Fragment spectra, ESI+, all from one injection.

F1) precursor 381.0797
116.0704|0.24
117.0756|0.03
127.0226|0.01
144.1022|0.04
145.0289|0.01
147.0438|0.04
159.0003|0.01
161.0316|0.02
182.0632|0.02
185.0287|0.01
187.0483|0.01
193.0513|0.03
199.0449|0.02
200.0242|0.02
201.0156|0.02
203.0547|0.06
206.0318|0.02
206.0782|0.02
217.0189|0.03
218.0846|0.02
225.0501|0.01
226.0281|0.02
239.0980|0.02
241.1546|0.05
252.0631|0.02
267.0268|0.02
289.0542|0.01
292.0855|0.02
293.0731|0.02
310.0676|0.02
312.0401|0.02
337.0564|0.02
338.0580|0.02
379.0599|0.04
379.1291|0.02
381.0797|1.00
Fragments with one fitting formula: 144.1022 C7H14NO2+, 116.0704 C5H10NO2+. Retention time: 16 s.

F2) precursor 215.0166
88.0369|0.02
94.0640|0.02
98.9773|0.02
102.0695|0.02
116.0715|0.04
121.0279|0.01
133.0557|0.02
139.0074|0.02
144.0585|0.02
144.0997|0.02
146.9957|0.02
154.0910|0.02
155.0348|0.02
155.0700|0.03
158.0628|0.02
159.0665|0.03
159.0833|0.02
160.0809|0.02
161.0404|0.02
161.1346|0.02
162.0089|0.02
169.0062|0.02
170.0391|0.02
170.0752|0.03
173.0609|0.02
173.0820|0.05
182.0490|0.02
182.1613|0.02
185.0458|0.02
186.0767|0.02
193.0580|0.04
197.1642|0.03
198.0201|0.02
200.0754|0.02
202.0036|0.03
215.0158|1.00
Not annotated. Retention time: 22 s.

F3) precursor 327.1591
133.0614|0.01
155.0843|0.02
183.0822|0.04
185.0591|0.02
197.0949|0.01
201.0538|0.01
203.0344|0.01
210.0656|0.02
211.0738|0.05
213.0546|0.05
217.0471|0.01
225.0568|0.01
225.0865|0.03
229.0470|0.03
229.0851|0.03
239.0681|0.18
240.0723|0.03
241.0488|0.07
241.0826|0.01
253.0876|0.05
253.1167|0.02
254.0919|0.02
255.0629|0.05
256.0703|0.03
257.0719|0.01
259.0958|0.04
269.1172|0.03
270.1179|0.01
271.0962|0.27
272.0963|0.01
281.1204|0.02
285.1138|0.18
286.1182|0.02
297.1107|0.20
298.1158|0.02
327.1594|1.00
Mass differences fit C4H8 to 271.0962, C5H8 to 259.0958. Ion C20H23O4+, likely [M+H]+ of C20H22O4; structure open. This scan alone may not settle the call. Confidence 0.93. Retention time: 23 s.
Ranked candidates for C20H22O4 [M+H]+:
- Dentatin, C=CC(C)(C)c1c2c(c(OC)c3ccc(=O)oc13)C=CC(C)(C)O2 15%
- C=CC(C)(C)c1c(OC)c2c(c3ccc(=O)oc13)OC(C)(C)C=C2 10%
- none of these 75%

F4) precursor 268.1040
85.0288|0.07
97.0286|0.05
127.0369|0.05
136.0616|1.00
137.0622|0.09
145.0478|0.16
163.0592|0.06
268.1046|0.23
Mass differences fit C5H8O4 to 136.0616. Peaks explained: 136.0616 C5H6N5+, 85.0288 C4H5O2+. [M+H]+ of C10H13N5O4; best candidate, uncertain: Adenosine, Nc1ncnc2c1ncn2C1OC(CO)C(O)C1O. Confidence 0.51. Retention time: 24 s.
Ranked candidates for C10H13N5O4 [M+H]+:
- Adenosine, Nc1ncnc2c1ncn2C1OC(CO)C(O)C1O 51%
- none of these 49%

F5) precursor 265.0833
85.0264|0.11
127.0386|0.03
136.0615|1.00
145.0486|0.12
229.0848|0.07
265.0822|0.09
Ion formula probably C15H14NaO3+. Another ion of the same compound would help confirm this. Some main peaks are unassigned, so the spectrum may be mixed. Retention time: 30 s.

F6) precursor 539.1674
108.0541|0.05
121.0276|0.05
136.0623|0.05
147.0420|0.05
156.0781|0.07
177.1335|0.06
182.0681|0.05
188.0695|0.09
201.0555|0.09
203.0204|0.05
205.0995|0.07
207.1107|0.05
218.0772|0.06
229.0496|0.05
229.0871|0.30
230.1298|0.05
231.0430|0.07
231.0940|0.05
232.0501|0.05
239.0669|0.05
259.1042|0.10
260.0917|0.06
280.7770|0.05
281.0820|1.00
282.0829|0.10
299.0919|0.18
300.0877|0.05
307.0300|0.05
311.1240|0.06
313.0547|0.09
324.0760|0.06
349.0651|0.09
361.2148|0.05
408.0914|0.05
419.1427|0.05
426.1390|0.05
Composition C30H28NaO8+; not identified further. Retention time: 38 s.

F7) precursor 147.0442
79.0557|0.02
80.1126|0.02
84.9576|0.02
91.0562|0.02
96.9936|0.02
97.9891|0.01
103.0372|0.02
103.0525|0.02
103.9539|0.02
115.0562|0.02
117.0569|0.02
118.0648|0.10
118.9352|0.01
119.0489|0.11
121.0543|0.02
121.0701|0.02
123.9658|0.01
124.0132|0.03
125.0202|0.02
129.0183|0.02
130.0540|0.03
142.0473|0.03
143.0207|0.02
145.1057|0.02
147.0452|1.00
Mass differences fit CO to 119.0489. Composition C9H7O2+; not identified further. Retention time: 41 s.

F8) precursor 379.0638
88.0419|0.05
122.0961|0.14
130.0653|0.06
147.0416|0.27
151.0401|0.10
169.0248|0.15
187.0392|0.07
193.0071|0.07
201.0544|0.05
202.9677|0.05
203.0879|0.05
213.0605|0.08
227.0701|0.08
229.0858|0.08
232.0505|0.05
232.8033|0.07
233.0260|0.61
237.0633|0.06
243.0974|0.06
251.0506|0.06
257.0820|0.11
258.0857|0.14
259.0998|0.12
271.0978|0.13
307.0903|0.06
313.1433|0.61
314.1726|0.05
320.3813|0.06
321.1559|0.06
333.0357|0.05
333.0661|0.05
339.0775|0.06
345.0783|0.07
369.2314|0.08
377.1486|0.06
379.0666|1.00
Fragments with one fitting formula: 130.0653 C9H8N+, 122.0961 C8H12N+. Retention time: 41 s.

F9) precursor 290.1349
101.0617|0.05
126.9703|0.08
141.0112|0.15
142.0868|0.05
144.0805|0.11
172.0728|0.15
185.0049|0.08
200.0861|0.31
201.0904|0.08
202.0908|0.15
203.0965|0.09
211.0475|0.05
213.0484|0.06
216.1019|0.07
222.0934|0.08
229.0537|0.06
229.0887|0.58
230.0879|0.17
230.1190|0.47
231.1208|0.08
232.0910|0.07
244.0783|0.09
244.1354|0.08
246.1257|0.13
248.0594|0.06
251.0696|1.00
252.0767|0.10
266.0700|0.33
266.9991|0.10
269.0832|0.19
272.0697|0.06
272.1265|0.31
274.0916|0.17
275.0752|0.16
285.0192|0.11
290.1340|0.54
Fragments with one fitting formula: 142.0868 C7H12NO2+. Retention time: 43 s.

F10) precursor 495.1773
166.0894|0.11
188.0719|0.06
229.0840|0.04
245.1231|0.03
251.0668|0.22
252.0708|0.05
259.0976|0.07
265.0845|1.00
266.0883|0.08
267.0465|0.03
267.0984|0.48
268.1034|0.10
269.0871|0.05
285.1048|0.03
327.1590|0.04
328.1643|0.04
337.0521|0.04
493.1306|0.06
Assigned ions: 267.0984 C15H16NaO3+, 251.0668 C14H12NaO3+. Ion formula probably C29H28NaO6+. Confidence 0.53. Retention time: 43 s.

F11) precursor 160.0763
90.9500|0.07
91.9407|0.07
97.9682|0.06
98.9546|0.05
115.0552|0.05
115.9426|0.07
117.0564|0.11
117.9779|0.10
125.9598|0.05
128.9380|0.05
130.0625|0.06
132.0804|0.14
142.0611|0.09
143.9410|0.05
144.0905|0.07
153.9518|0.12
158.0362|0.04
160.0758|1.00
Mass differences fit CO to 132.0804, CH3NO to 115.0552. Composition C10H10NO+; not identified further. Retention time: 49 s.

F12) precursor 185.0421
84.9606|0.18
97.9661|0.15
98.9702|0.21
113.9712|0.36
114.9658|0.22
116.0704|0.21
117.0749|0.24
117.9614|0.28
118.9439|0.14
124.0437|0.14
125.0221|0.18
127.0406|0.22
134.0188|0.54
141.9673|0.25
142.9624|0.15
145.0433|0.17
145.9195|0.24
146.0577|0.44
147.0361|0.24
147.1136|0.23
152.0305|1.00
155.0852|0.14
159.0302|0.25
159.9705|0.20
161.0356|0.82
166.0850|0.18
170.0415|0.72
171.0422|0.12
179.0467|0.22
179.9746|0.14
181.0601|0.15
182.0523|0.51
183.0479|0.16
No confident match or formula. Retention time: 50 s.

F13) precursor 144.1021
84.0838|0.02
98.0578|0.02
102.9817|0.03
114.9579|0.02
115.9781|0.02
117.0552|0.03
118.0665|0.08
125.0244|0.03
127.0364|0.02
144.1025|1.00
Ion formula probably C7H14NO2+. Retention time: 51 s.

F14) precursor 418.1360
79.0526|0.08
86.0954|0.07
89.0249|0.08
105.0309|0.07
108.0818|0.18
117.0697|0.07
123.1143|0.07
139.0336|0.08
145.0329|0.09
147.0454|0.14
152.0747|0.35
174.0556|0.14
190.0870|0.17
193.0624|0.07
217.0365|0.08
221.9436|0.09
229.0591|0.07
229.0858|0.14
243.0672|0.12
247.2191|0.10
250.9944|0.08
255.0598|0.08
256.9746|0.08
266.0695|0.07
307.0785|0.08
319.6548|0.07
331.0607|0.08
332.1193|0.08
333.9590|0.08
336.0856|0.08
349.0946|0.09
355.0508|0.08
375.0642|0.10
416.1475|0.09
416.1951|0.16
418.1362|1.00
Ion formula probably C17H24NO11+. This scan alone may not settle the call. Retention time: 58 s.

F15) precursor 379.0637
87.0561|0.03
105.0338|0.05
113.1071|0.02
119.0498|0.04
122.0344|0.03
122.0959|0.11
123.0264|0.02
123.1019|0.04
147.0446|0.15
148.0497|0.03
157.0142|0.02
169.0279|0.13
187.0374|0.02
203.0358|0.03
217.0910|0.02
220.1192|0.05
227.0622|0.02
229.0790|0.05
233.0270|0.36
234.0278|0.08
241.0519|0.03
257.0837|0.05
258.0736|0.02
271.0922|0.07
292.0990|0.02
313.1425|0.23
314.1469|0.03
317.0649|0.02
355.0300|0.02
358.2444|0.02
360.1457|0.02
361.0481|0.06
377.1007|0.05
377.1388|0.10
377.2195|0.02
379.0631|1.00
Ion formula probably C15H16NaO10+. Retention time: 63 s.

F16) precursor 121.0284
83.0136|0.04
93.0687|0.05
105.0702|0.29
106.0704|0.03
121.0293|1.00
Ion formula probably C7H5O2+. This scan alone may not settle the call. Retention time: 66 s.

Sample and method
Organism: Citrus sinensis
MS platform: maXis 4G
Preparation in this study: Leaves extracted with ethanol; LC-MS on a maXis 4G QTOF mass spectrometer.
Method: maXis 4G LC-MS
Extract: ethanol
Material: leaf
Title: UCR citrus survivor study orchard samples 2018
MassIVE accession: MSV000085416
